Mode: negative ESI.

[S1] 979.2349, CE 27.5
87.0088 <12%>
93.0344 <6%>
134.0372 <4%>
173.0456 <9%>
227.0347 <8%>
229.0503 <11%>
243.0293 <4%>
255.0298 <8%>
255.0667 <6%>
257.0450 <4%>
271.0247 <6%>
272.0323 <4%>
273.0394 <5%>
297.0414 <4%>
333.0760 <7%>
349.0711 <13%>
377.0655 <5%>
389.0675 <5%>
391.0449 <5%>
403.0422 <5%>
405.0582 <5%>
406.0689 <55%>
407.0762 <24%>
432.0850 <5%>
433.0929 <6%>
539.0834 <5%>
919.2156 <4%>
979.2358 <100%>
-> Tentative composition C43H47O26-.
Peak assignments: 87.0088 C3H3O3-; 93.0344 C6H5O-; 173.0456 C7H9O5-; 227.0347 C13H7O4-; 229.0503 C13H9O4-; 255.0667 C15H11O4-; 297.0414 C16H9O6-; 349.0711 C20H13O6-; 389.0675 C22H13O7-; 406.0689 C22H14O8-•; 433.0929 C24H17O8-; 539.0834 C26H19O13-; 919.2156 C41H43O24- loss of C2H4O2; 979.2358 C43H47O26- precursor

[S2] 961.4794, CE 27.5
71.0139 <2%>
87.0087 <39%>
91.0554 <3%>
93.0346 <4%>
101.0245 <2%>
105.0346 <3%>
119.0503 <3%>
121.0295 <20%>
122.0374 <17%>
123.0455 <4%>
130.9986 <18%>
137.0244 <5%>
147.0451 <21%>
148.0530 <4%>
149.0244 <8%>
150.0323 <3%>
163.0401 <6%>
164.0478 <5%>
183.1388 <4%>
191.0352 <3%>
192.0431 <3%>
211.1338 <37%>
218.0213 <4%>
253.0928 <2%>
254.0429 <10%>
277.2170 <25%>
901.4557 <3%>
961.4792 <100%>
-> Low-mass fragments fit 123.0455 C7H7O2-, 101.0245 C4H5O3-, 93.0346 C6H5O-, 91.0554 C7H7-, 87.0087 C3H3O3-, 71.0139 C3H3O2-. No confident formula. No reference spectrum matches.

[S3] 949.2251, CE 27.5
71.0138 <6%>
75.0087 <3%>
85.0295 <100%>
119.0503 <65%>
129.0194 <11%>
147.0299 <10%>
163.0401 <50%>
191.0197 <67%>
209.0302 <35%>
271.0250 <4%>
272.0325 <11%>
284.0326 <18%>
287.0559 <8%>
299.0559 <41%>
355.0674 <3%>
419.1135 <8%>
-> Ion C42H45O25-, likely [M-H]- of C42H46O25; structure open.
Peak assignments: 71.0138 C3H3O2-; 85.0295 C4H5O2-; 119.0503 C8H7O-; 129.0194 C5H5O4-; 147.0299 C5H7O5-; 163.0401 C9H7O3-; 191.0197 C6H7O7-; 209.0302 C6H9O8-; 272.0325 C14H8O6-•; 284.0326 C15H8O6-•; 287.0559 C15H11O6-; 299.0559 C16H11O6-; 419.1135 C24H19O7-

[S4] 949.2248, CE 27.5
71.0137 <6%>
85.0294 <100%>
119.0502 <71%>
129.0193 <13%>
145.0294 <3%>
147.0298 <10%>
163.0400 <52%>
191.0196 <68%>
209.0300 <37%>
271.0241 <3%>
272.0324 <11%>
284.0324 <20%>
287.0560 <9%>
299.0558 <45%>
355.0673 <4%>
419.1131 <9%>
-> Ion C42H45O25-, likely [M-H]- of C42H46O25; structure open.
Peak assignments: 71.0137 C3H3O2-; 85.0294 C4H5O2-; 119.0502 C8H7O-; 129.0193 C5H5O4-; 147.0298 C5H7O5-; 163.0400 C9H7O3-; 191.0196 C6H7O7-; 209.0300 C6H9O8-; 272.0324 C14H8O6-•; 284.0324 C15H8O6-•; 287.0560 C15H11O6-; 299.0558 C16H11O6-; 419.1131 C24H19O7-

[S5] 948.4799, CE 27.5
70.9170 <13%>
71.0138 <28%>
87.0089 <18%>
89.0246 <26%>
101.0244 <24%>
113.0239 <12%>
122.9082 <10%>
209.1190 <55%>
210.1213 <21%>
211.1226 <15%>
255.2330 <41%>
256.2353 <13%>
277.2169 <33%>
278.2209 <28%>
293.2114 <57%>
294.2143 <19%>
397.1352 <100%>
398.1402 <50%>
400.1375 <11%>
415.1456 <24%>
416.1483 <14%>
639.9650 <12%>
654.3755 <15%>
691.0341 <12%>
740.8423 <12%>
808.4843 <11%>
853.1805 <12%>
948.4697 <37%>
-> Low-mass fragments fit 101.0244 C4H5O3-, 89.0246 C3H5O3-, 87.0089 C3H3O3-, 71.0138 C3H3O2-. No confident formula. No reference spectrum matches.

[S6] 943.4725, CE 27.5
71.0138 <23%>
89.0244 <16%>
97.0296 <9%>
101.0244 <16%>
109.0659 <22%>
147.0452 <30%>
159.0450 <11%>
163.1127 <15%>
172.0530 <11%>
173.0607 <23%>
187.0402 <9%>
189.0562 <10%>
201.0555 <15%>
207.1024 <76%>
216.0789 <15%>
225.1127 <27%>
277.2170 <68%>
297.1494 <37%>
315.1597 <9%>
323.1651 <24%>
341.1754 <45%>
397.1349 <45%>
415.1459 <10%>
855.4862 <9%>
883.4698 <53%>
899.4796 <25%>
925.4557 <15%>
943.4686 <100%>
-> Low-mass fragments fit 109.0659 C7H9O-, 101.0244 C4H5O3-, 97.0296 C5H5O2-, 89.0244 C3H5O3-, 71.0138 C3H3O2-. No confident formula. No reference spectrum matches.

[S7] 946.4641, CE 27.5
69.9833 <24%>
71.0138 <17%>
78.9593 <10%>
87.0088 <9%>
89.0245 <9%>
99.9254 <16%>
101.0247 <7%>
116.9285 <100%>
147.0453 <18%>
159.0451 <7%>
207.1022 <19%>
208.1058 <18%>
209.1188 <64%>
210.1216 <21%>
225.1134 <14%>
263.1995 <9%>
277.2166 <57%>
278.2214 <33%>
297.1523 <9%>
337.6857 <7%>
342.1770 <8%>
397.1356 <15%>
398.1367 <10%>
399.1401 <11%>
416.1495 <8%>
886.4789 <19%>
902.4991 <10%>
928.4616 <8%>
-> Low-mass fragments fit 101.0247 C4H5O3-, 89.0245 C3H5O3-, 87.0088 C3H3O3-, 71.0138 C3H3O2-. No confident formula. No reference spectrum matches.

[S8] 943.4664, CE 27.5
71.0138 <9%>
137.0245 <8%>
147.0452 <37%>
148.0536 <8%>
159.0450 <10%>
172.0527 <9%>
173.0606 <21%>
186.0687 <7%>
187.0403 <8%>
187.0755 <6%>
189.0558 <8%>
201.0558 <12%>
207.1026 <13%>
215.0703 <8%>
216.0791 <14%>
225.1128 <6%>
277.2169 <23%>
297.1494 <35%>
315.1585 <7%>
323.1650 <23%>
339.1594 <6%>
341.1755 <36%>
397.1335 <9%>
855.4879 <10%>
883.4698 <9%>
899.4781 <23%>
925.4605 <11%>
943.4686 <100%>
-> Mass differences fit CO2 to 899.4781. Low-mass fragments fit 71.0138 C3H3O2-. No confident formula. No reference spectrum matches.

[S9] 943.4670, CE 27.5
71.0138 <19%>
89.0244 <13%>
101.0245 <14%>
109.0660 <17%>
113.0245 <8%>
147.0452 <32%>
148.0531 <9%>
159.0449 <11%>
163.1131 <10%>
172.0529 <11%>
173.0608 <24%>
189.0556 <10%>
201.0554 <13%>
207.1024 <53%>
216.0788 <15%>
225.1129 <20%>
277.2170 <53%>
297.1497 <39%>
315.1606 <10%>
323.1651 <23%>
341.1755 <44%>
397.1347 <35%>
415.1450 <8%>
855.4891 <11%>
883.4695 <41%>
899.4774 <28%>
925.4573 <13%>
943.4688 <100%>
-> Mass differences fit H2O to 925.4573, CO2 to 899.4774. Low-mass fragments fit 163.1131 C11H15O-, 113.0245 C5H5O3-, 109.0660 C7H9O-, 101.0245 C4H5O3-, 89.0244 C3H5O3-, 71.0138 C3H3O2-. No confident formula. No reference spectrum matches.

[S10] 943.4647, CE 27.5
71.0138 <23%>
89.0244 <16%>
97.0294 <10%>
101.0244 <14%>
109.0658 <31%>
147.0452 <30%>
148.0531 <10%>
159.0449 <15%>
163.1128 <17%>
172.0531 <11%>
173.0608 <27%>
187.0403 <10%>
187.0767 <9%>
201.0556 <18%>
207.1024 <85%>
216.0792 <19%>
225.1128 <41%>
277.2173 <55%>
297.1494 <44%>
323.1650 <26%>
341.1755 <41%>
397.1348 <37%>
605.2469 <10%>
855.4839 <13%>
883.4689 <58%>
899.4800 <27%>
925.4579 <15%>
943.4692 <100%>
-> Mass differences fit H2O to 925.4579. Low-mass fragments fit 163.1128 C11H15O-, 109.0658 C7H9O-, 101.0244 C4H5O3-, 97.0294 C5H5O2-, 89.0244 C3H5O3-, 71.0138 C3H3O2-. No confident formula. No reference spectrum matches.

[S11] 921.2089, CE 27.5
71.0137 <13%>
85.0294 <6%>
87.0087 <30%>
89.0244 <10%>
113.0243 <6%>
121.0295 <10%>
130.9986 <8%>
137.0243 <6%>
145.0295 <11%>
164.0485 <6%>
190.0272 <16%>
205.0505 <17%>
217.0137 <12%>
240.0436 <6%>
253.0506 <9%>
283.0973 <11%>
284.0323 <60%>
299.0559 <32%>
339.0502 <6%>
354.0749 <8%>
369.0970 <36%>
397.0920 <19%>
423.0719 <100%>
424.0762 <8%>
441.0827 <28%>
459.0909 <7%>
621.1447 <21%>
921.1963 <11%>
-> Low-mass fragments fit 113.0243 C5H5O3-, 89.0244 C3H5O3-, 87.0087 C3H3O3-, 85.0294 C4H5O2-, 71.0137 C3H3O2-. No confident formula. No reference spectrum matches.

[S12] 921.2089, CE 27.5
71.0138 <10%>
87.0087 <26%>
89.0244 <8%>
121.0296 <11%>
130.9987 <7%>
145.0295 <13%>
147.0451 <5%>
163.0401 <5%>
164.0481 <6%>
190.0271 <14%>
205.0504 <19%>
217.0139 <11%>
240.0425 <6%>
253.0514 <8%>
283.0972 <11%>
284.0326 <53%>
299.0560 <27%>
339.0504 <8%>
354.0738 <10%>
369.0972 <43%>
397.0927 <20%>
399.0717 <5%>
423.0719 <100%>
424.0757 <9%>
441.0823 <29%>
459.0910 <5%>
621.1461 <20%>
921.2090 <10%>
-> Low-mass fragments fit 89.0244 C3H5O3-, 87.0087 C3H3O3-, 71.0138 C3H3O2-. No confident formula. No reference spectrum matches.

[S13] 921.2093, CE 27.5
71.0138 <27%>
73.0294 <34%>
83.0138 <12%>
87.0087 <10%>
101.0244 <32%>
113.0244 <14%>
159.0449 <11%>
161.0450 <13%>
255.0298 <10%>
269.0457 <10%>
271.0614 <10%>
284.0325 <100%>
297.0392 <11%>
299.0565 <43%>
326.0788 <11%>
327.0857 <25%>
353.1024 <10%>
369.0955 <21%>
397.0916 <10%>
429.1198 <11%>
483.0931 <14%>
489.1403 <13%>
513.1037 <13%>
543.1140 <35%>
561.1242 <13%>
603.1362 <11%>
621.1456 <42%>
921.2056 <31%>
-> Low-mass fragments fit 113.0244 C5H5O3-, 101.0244 C4H5O3-, 87.0087 C3H3O3-, 83.0138 C4H3O2-, 73.0294 C3H5O2-, 71.0138 C3H3O2-. No confident formula. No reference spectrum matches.

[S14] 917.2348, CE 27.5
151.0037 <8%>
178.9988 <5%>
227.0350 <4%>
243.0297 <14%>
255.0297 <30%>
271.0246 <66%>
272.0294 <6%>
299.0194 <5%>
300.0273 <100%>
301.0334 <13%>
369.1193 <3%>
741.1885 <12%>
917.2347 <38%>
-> Ion C42H45O23-, likely [M-H]- of C42H46O23; structure open. Class: Flavonoids.
Possible structures for C42H46O23 [M-H]- (probability): CC1OC(OCC2OC(Oc3c(-c4ccc(O)c(O)c4)oc4cc(O)cc(O)c4c3=O)C(OC3OC(COC(=O)C=Cc4ccc(O)cc4)C(O)C(O)C3O)C(O)C2O)C(O)C(O)C1O 0.10; CC1OC(OCC2OC(Oc3c(-c4ccc(O)c(O)c4)oc4cc(O)cc(O)c4c3=O)C(OC(=O)C=Cc3ccc(O)cc3)C(OC3OC(CO)C(O)C(O)C3O)C2O)C(O)C(O)C1O 0.06; something else 0.84
Peak assignments: 227.0350 C13H7O4-; 243.0297 C13H7O5-; 300.0273 C15H8O7-•; 741.1885 C32H37O20-; 917.2347 C42H45O23- precursor

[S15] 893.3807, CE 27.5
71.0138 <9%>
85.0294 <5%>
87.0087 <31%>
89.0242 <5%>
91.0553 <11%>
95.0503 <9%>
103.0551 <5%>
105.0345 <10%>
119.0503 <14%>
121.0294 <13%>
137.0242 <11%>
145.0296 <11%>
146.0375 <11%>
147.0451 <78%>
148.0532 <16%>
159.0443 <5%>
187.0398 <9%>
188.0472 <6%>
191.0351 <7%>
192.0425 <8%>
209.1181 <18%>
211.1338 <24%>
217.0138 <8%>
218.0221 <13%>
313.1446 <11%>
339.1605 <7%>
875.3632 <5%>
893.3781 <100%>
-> Low-mass fragments fit 103.0551 C8H7-, 95.0503 C6H7O-, 91.0553 C7H7-, 89.0242 C3H5O3-, 87.0087 C3H3O3-, 85.0294 C4H5O2-, 71.0138 C3H3O2-. No confident formula. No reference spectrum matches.

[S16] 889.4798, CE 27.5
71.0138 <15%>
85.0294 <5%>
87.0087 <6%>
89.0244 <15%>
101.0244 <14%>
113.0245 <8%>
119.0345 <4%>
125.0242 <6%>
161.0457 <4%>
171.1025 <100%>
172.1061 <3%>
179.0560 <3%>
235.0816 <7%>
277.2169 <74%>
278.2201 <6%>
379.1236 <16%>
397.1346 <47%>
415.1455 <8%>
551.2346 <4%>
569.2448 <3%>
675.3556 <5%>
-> Tentative composition C44H73O18-.
Peak assignments: 71.0138 C3H3O2-; 85.0294 C4H5O2-; 87.0087 C3H3O3-; 89.0244 C3H5O3-; 101.0244 C4H5O3-; 113.0245 C5H5O3-; 119.0345 C4H7O4-; 125.0242 C6H5O3-; 171.1025 C9H15O3-; 277.2169 C18H29O2-; 397.1346 C15H25O12-; 415.1455 C15H27O13-

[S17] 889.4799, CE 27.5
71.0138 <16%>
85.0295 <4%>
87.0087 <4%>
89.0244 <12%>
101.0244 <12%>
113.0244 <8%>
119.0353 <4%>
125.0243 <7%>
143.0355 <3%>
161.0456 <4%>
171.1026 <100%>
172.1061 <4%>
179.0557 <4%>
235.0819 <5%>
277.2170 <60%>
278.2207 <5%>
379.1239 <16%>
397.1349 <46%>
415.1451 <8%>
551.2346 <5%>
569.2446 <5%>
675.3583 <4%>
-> Tentative composition C44H73O18-.
Peak assignments: 71.0138 C3H3O2-; 87.0087 C3H3O3-; 89.0244 C3H5O3-; 101.0244 C4H5O3-; 113.0244 C5H5O3-; 125.0243 C6H5O3-; 161.0456 C6H9O5-; 171.1026 C9H15O3-; 235.0819 C9H15O7-; 277.2170 C18H29O2-; 379.1239 C15H23O11-; 397.1349 C15H25O12-; 415.1451 C15H27O13-; 551.2346 C24H39O14-; 569.2446 C24H41O15-

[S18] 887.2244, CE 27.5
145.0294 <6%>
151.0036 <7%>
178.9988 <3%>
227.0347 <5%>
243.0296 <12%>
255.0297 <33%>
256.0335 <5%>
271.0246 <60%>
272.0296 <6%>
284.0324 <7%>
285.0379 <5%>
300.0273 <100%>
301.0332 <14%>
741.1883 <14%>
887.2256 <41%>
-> Likely camelliquercetiside C, CC1OC(OCC2OC(Oc3c(-c4ccc(O)c(O)c4)oc4cc(O)cc(O)c4c3=O)C(OC(=O)C=Cc3ccc(O)cc3)C(OC3OCC(O)C(O)C3O)C2O)C(O)C(O)C1O or a close isomer (C41H44O22, [M-H]-). Class: Flavonoids.
Peak assignments: 145.0294 C9H5O2-; 227.0347 C13H7O4-; 243.0296 C13H7O5-; 300.0273 C15H8O7-•; 741.1883 C32H37O20-; 887.2256 C41H43O22- precursor

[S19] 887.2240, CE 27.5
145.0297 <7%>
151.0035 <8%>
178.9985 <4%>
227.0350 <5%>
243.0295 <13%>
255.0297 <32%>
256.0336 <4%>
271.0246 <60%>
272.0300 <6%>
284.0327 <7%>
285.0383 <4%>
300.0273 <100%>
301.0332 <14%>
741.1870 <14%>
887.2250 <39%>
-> Likely camelliquercetiside C, CC1OC(OCC2OC(Oc3c(-c4ccc(O)c(O)c4)oc4cc(O)cc(O)c4c3=O)C(OC(=O)C=Cc3ccc(O)cc3)C(OC3OCC(O)C(O)C3O)C2O)C(O)C(O)C1O or a close isomer (C41H44O22, [M-H]-). Class: Flavonoids.
Peak assignments: 145.0297 C9H5O2-; 227.0350 C13H7O4-; 243.0295 C13H7O5-; 300.0273 C15H8O7-•; 741.1870 C32H37O20-; 887.2250 C41H43O22- precursor
